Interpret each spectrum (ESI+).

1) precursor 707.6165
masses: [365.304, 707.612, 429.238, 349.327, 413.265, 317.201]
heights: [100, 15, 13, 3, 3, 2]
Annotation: Tentatively the lipid MG O-18:1 (C21H42O3, [2M+Na]+). This ion alone may not settle the call. tR 3.5 min.

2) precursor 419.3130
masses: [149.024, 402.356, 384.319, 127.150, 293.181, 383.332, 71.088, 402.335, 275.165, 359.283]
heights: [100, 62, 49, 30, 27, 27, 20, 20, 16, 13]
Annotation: Ion formula probably C26H43O4+. A better scan would help confirm this. tR 3.7 min.

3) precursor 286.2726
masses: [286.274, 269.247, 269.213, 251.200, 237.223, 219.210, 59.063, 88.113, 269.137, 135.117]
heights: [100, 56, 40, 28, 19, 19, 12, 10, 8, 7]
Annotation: Ion formula probably C17H36NO2+. tR 3.8 min.

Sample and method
Sample origin: Mus musculus
Study design: Macrophages from wild type and RAGE knockout mice were left untreated or exposed to BSA control, palmitate plus oleate, or conditioned media from adipocytes treated with BSA or palmitate plus oleate. The study examines how fatty acids and genotype affect macrophage lipid levels, with 4 replicates per group.
Run details: treatment: adipocyte conditioned medium, palmitate + oleate; method: QTOF positive mode; material: macrophages; genotype: RAGE knockout
Project: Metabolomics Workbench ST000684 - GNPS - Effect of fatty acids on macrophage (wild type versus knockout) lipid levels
